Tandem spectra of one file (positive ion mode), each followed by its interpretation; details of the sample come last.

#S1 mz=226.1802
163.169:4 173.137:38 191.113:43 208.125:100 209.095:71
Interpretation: The ion is C13H24NO2+. A better scan would help confirm this. Much of the strong signal is not assigned to this ion. Retention time: 27.6 min.

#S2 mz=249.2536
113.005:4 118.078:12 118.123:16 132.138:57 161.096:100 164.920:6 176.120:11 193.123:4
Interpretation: Low-mass fragments fit 132.138 C7H18NO+, 118.123 C6H16NO+. Retention time: 28.8 min.

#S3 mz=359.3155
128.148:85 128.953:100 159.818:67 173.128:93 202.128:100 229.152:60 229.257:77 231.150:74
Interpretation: Tentative composition C21H43O4+. A better scan would help confirm this. Retention time: 30.5 min.

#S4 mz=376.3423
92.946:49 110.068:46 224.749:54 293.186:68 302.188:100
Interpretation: Tentative composition C21H46NO4+. Retention time: 30.3 min.

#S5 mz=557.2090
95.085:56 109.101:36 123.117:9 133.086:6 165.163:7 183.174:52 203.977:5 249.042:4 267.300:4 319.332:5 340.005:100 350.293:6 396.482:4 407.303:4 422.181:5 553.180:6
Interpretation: Low-mass fragments fit 165.163 C12H21+, 133.086 C6H13O3+, 123.117 C9H15+, 109.101 C8H13+, 95.085 C7H11+. Retention time: 31.1 min.

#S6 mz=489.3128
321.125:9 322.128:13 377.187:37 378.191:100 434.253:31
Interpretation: The ion is C29H46O4P+. A better scan would help confirm this. Much of the strong signal is not assigned to this ion. Retention time: 31.1 min.

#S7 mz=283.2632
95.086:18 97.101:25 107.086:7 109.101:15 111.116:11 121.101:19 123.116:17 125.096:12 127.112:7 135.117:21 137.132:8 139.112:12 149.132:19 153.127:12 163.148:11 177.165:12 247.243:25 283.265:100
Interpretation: Neutral losses: 2 H2O to 247.243. Low-mass fragments fit 153.127 C10H17O+, 139.112 C9H15O+, 137.132 C10H17+, 125.096 C8H13O+, 123.116 C9H15+, 109.101 C8H13+, 97.101 C7H13+, 95.086 C7H11+. Retention time: 27.9 min.

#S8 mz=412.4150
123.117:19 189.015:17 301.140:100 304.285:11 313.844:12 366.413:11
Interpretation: Tentative composition C26H54NO2+. A better scan would help confirm this. Much of the strong signal is not assigned to this ion. Retention time: 29.4 min.

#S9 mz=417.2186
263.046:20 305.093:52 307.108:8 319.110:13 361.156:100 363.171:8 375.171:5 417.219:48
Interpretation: Candidate ion formulas, none certain: C24H34O4P+ (68% of fragment height). Top candidate: [M+H]+ of C24H33O4P. Assuming C24H34O4P+: main product ions: 375.171 C21H28O4P+, 363.171 C20H28O4P+, 361.156 C20H26O4P+, 319.110 C17H20O4P+, 307.108 C16H20O4P+, 305.093 C16H18O4P+, 263.046 C13H12O4P+. Neutral losses: C4H8 to 361.156. Retention time: 28.8 min.

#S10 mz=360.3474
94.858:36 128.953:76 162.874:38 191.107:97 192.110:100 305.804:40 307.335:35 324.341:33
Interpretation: Tentative composition C21H46NO3+. A better scan would help confirm this. Retention time: 29.5 min.

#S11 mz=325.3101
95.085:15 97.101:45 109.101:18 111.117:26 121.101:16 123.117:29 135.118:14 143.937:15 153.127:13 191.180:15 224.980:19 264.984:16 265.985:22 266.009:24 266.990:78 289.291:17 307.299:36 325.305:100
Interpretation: Likely formula C21H40O2 ([M+H]+, ion C21H41O2+). Retention time: 30.6 min.

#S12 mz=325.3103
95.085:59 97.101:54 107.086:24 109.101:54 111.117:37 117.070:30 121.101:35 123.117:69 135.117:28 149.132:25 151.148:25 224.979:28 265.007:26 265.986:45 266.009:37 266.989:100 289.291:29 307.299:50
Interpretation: Tentative composition C21H41O2+. Retention time: 29.5 min.

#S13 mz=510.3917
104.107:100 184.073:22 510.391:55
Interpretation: Likely the lipid LPC O-18:0 (C26H56NO6P, [M+H]+). (p = 0.75). Retention time: 28.6 min.
Fragment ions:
- 104.107 = C5H14NO+
- 184.073 = C5H15NO4P+
- 510.391 = precursor

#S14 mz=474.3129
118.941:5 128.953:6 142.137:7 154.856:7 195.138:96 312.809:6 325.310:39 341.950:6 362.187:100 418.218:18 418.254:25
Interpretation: Candidate ion formulas, none certain: C28H45NO3P+ (52% of fragment height). Retention time: 29.8 min.

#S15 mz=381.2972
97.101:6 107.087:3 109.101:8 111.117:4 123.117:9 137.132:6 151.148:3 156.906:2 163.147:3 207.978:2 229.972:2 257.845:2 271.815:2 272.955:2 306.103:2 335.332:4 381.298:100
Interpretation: Tentative composition C21H42NaO4+. A better scan would help confirm this. (p = 0.76). Retention time: 29.6 min.
Fragment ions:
- 97.101 = C7H13+
- 109.101 = C8H13+
- 111.117 = C8H15+
- 123.117 = C9H15+
- 137.132 = C10H17+
- 151.148 = C11H19+
- 381.298 = precursor

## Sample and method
Sample origin: Homo sapiens
Mass spectrometer: LTQ Orbitrap Velos
Material: primary lung fibroblasts
Method: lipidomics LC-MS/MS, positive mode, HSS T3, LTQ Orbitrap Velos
Time: 36 h
Treatment: mock infection (no virus)
Study: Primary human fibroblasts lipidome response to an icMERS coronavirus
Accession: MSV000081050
